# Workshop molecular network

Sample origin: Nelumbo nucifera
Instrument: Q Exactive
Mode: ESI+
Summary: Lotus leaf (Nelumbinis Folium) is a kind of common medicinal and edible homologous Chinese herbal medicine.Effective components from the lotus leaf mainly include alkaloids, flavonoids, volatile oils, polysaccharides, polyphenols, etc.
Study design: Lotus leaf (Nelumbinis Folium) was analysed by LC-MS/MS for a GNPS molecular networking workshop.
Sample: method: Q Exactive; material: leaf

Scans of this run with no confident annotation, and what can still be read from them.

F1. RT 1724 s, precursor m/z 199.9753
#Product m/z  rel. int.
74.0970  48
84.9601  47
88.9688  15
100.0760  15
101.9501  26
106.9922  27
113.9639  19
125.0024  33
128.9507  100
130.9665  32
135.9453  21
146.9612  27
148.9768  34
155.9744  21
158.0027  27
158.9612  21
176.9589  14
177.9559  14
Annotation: Unassigned.

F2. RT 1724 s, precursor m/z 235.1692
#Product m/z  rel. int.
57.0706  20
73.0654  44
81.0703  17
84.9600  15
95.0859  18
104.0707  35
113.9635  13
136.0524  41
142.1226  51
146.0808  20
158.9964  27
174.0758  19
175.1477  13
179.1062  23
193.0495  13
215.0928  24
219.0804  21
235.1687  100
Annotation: Composition C15H23O2+; not identified further.

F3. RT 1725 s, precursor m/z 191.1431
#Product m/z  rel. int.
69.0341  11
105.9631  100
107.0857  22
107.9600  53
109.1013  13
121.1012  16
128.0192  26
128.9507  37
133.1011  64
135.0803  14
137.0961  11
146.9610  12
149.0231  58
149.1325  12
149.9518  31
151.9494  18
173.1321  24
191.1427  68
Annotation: Tentative composition C13H19O+. Much of the strong signal is not assigned to this ion.

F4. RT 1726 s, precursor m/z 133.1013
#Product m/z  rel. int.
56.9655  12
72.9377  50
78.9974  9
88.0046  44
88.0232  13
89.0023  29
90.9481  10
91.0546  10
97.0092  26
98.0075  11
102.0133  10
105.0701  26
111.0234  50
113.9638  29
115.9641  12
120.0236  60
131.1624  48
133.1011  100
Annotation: Tentative composition C10H13+. Possibly formed in the source. Much of the strong signal is not assigned to this ion.

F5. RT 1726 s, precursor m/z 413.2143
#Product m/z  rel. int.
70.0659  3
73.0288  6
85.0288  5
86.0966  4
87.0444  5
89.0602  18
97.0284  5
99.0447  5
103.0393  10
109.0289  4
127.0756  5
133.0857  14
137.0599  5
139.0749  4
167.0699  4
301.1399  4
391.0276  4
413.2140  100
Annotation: Small ions: 137.0599 C8H9O2+, 133.0857 C6H13O3+, 127.0756 C7H11O2+, 109.0289 C6H5O2+, 103.0393 C4H7O3+, 99.0447 C5H7O2+, 97.0284 C5H5O2+, 89.0602 C4H9O2+, 87.0444 C4H7O2+, 86.0966 C5H12N+, 85.0288 C4H5O2+, 73.0288 C3H5O2+.

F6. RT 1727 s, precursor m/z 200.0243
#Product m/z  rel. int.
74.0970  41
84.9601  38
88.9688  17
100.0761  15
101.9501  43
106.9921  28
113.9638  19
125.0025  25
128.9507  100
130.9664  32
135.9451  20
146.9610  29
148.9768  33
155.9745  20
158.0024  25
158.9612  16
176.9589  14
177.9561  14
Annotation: Likely inorganic or metal-containing ion.

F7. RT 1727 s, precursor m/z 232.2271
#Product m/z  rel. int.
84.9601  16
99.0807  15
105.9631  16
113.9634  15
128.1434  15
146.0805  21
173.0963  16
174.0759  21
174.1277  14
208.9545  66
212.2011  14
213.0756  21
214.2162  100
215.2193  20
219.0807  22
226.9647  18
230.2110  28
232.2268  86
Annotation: Composition C13H30NO2+; not identified further.

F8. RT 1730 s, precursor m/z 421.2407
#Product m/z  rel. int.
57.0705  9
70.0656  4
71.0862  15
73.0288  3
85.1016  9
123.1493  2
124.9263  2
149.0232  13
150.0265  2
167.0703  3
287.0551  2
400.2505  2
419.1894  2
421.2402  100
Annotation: Small ions: 149.0232 C8H5O3+, 85.1016 C6H13+, 73.0288 C3H5O2+, 70.0656 C4H8N+.
